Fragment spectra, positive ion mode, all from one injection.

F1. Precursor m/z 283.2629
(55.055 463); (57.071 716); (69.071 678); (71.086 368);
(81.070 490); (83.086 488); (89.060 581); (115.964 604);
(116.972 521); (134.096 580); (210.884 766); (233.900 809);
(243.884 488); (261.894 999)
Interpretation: C18H35O2+; most likely C18H34O2 as [M+H]+. No structure assigned. tR 4.2 min.

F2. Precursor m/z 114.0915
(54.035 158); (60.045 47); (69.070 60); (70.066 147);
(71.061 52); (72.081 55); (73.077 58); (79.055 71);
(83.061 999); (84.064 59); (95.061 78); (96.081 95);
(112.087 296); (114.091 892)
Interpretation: C6H12NO+; most likely C6H11NO as [M+H]+. No structure assigned. tR 4.2 min.

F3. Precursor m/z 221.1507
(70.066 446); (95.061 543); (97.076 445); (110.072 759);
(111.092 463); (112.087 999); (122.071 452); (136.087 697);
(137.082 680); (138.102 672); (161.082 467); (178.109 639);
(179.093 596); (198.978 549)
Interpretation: Best ion formula, uncertain: C10H17N6+. Another ion of the same compound would help confirm this. Estimated probability 0.82. tR 4.3 min.
Peaks:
  178.109: C8H12N5+
  161.082: C8H9N4+
  138.102: C7H12N3+
  137.082: C6H9N4+
  136.087: C7H10N3+
  122.071: C6H8N3+
  112.087: C5H10N3+
  111.092: C6H11N2+
  110.072: C5H8N3+
  97.076: C5H9N2+
  95.061: C5H7N2+
  70.066: C4H8N+

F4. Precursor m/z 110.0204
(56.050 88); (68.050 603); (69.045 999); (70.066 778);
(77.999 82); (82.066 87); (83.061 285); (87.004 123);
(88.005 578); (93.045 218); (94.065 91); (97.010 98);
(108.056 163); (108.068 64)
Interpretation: Unknown. tR 4.3 min.

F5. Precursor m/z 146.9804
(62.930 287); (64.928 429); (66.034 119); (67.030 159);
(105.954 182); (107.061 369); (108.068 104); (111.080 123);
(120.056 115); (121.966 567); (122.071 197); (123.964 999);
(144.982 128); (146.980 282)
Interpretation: Reads as inorganic or metal-containing ion. Estimated probability 0.80. tR 4.3 min.

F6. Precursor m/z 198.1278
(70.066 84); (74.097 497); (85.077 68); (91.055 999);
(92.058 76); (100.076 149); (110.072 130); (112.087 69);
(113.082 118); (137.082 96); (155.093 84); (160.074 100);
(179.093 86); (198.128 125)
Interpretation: Composition C14H16N+; not identified further. A better scan would help confirm this. Estimated probability 0.95. tR 4.3 min.
Peaks:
  198.128: precursor
  91.055: C7H7+
  70.066: C4H8N+

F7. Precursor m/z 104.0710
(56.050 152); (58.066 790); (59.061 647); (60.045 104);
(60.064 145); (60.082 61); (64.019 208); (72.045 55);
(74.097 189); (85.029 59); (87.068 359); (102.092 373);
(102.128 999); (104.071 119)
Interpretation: Best ion formula, uncertain: C4H10NO2+. Much of the strong signal is not assigned to this ion. tR 4.3 min.

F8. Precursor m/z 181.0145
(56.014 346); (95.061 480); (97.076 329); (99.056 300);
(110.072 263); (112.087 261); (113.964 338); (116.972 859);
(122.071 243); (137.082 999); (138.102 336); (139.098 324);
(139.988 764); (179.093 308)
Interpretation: Unassigned. tR 4.3 min.

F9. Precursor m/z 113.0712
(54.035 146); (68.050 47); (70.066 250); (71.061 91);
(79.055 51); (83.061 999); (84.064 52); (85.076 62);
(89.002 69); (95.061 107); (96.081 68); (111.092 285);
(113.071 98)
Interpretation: C5H9N2O+; most likely C5H8N2O as [M+H]+. No structure assigned. Estimated probability 0.74. tR 4.3 min.
Possible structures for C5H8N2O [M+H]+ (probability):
  2H-pyrimidin-1-ylmethanol, OCN1C=CC=NC1: 5%
  3-(2-oxoethylamino)propanenitrile, N#CCCNCC=O: 5%
  not listed: 90%
Peaks:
  113.071: precursor
  95.061: C5H7N2+
  85.076: C4H9N2+
  83.061: C4H7N2+
  71.061: C3H7N2+
  70.066: C4H8N+
  68.050: C4H6N+
  54.035: C3H4N+

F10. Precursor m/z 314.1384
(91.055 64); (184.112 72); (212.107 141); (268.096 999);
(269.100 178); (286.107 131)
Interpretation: Likely Coumarin 314, CCOC(=O)c1cc2cc3c4c(c2oc1=O)CCCN4CCC3 (C18H19NO4, [M+H]+). Likely class: Coumarins and derivatives. Estimated probability 0.88. tR 4.3 min.
Possible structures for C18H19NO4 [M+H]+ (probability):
  Coumarin 314, CCOC(=O)c1cc2cc3c4c(c2oc1=O)CCCN4CCC3: 88%
  not listed: 12%
Peaks:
  286.107: C16H16NO4+
  268.096: C16H14NO3+
  212.107: C14H14NO+
  184.112: C13H14N+
  91.055: C7H7+ benzyl/tropylium

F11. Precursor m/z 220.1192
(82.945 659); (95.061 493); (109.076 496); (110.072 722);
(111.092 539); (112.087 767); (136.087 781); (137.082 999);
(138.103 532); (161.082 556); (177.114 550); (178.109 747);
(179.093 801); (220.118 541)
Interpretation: Best ion formula, uncertain: C10H14N5O+. Estimated probability 0.69. tR 4.3 min.
Peaks:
  220.118: precursor
  179.093: C8H11N4O+
  178.109: C8H12N5+
  161.082: C8H9N4+
  138.103: C7H12N3+
  137.082: C6H9N4+
  136.087: C7H10N3+
  112.087: C5H10N3+
  111.092: C6H11N2+
  110.072: C5H8N3+
  109.076: C6H9N2+
  95.061: C5H7N2+

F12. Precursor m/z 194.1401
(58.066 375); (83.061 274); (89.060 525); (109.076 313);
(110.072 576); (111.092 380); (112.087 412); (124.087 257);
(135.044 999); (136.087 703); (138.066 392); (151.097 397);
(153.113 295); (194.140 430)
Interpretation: Best ion formula, uncertain: C9H16N5+. A better scan would help confirm this. Estimated probability 0.81. tR 4.3 min.
Peaks:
  194.140: precursor
  153.113: C7H13N4+
  151.097: C7H11N4+
  136.087: C7H10N3+
  124.087: C6H10N3+
  112.087: C5H10N3+
  111.092: C6H11N2+
  110.072: C5H8N3+
  109.076: C6H9N2+
  83.061: C4H7N2+
  58.066: C3H8N+

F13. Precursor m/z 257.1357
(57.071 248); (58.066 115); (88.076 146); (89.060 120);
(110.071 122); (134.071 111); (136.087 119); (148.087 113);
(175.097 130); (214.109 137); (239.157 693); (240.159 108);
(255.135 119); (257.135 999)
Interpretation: Composition C11H22NaO5+; not identified further. Another ion of the same compound would help confirm this. tR 4.3 min.

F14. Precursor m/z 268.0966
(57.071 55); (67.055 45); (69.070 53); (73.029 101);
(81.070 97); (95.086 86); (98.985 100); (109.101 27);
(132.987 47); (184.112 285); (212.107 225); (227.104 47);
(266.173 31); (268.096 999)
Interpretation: Best ion formula, uncertain: C16H14NO3+. Likely class: Coumarins and derivatives. Possibly formed in the source. Estimated probability 0.87. tR 4.3 min.
Peaks:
  268.096: precursor
  212.107: C14H14NO+
  184.112: C13H14N+
  81.070: C6H9+
  73.029: C3H5O2+
  67.055: C5H7+

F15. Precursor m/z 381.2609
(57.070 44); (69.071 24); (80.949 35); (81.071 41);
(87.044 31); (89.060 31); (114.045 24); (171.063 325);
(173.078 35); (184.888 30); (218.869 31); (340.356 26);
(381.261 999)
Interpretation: Best ion formula, uncertain: C20H38NaO5+. Another ion of the same compound would help confirm this. Estimated probability 0.73. tR 4.4 min.
Peaks:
  381.261: precursor
  173.078: C6H14NaO4+
  171.063: C6H12NaO4+
  87.044: C4H7O2+
  81.071: C6H9+
  69.071: C5H9+
  57.070: C4H9+

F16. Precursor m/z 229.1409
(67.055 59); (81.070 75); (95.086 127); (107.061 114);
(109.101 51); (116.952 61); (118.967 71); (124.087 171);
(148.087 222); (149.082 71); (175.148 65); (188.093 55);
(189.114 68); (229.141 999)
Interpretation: Composition C10H22NaO4+; not identified further. Another ion of the same compound would help confirm this. tR 4.4 min.

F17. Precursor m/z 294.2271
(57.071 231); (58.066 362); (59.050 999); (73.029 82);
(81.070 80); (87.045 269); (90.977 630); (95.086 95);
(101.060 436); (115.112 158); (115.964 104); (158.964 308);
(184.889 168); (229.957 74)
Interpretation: Best ion formula, uncertain: C14H32NO5+. Estimated probability 0.82. tR 4.4 min.
Peaks:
  115.112: C7H15O+
  101.060: C5H9O2+
  95.086: C7H11+
  87.045: C4H7O2+
  81.070: C6H9+
  73.029: C3H5O2+
  59.050: C3H7O+
  57.071: C4H9+

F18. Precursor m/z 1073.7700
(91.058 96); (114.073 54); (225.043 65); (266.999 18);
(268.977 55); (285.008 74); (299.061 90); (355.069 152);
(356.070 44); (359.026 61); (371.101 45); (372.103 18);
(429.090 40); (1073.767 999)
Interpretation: Reads as siloxane background ion. Estimated probability 0.95. tR 4.4 min.

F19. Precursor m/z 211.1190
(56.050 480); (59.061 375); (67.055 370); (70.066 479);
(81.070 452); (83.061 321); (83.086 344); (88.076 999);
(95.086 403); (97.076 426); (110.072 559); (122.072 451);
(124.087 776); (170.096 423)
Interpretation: Best ion formula, uncertain: C9H15N4O2+. This spectrum alone may not be enough to confirm it. Estimated probability 0.83. tR 4.4 min.
Peaks:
  124.087: C6H10N3+
  122.072: C6H8N3+
  110.072: C5H8N3+
  97.076: C5H9N2+
  95.086: C7H11+
  88.076: C4H10NO+
  83.086: C6H11+
  83.061: C4H7N2+
  81.070: C6H9+
  70.066: C4H8N+
  67.055: C5H7+
  59.061: C2H7N2+
  56.050: C3H6N+

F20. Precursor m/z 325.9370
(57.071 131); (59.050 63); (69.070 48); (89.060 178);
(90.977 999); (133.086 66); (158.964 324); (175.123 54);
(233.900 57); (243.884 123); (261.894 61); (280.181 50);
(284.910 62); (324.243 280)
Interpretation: By mass alone: 89.060 C4H9O2+. Possible markers: 89.060 (polyethylene glycol unit). tR 4.4 min.

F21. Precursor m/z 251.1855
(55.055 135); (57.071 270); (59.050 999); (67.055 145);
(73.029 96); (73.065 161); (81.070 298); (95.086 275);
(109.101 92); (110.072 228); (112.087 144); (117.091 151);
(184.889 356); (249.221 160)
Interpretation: Best ion formula, uncertain: C12H27O5+. A better scan would help confirm this. Estimated probability 0.81. tR 4.4 min.
Possible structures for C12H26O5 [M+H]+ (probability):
  Tetrapropylene glycol, CC(O)COC(C)COC(C)COC(C)CO: 13%
  CC(O)COC(C)COCC(C)OCC(C)O: 5%
  not listed: 82%
Peaks:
  117.091: C6H13O2+
  109.101: C8H13+
  95.086: C7H11+
  81.070: C6H9+
  73.065: C4H9O+
  73.029: C3H5O2+
  67.055: C5H7+
  59.050: C3H7O+
  57.071: C4H9+
  55.055: C4H7+

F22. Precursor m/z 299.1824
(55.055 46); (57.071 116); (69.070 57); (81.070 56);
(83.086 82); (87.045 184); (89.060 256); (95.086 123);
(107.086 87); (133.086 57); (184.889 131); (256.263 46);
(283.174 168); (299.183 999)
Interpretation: By mass alone: 133.086 C6H13O3+, 107.086 C8H11+, 95.086 C7H11+, 89.060 C4H9O2+, 87.045 C4H7O2+, 83.086 C6H11+, 81.070 C6H9+. Possible markers: 133.086 (polyethylene glycol unit), 89.060 (polyethylene glycol unit). tR 4.5 min.

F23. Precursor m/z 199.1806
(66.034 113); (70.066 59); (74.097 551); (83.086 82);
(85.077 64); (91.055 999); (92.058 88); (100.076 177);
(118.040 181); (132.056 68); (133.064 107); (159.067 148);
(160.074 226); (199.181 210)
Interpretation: Best ion formula, uncertain: C11H23N2O+. Another ion of the same compound would help confirm this. Estimated probability 0.79. tR 4.5 min.
Peaks:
  199.181: precursor
  100.076: C5H10NO+
  91.055: C7H7+
  85.077: C4H9N2+
  83.086: C6H11+
  74.097: C4H12N+
  70.066: C4H8N+
  66.034: C4H4N+

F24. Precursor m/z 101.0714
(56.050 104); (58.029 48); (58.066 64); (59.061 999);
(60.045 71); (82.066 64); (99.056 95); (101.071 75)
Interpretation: Mass differences fit C2H2O to 59.061, CH3NO to 56.050. By mass alone: 99.056 C4H7N2O+. tR 4.5 min.

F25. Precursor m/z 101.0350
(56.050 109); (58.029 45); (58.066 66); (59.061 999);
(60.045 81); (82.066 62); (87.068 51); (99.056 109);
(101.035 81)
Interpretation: Unassigned. tR 4.5 min.

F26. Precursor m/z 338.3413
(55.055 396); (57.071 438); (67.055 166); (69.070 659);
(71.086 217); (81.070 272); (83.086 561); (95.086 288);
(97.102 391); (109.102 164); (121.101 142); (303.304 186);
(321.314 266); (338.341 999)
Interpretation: Tentatively the lipid FA 22:1 amide (C22H43NO, [M+H]+). Estimated probability 0.58. tR 4.5 min.
Peaks:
  338.341: precursor
  321.314: C22H41O+
  303.304: C22H39+
  121.101: C9H13+
  109.102: C8H13+
  97.102: C7H13+
  95.086: C7H11+
  83.086: C6H11+
  81.070: C6H9+
  71.086: C5H11+
  69.070: C5H9+
  67.055: C5H7+
  57.071: C4H9+
  55.055: C4H7+

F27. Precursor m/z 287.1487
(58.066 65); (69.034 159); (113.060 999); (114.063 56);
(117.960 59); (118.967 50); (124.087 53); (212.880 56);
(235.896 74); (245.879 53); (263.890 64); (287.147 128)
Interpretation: Tentatively C=C(C)C(=O)OCCOCCOCCOC(=O)C(=C)C (C14H22O6, [M+H]+). Estimated probability 0.62. tR 4.6 min.
Possible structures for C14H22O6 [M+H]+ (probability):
  C=C(C)C(=O)OCCOCCOCCOC(=O)C(=C)C: 62%
  not listed: 38%
Peaks:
  287.147: precursor
  113.060: C6H9O2+
  69.034: C4H5O+

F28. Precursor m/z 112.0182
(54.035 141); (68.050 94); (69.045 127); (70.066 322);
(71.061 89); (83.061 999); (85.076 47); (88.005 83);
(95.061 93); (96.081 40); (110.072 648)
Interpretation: Unassigned. tR 4.6 min.

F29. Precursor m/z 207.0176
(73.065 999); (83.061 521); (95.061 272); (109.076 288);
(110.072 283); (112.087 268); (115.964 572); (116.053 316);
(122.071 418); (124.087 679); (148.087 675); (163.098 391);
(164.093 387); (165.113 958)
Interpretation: By mass alone: 95.061 C5H7N2+, 83.061 C4H7N2+. tR 4.6 min.

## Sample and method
Sample origin: Mus musculus
Mass spectrometer: Q Exactive
Preparation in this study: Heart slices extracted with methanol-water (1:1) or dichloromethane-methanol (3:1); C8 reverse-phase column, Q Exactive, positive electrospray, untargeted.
Run type: standard
Method: C8 column, positive mode, Q Exactive
Project: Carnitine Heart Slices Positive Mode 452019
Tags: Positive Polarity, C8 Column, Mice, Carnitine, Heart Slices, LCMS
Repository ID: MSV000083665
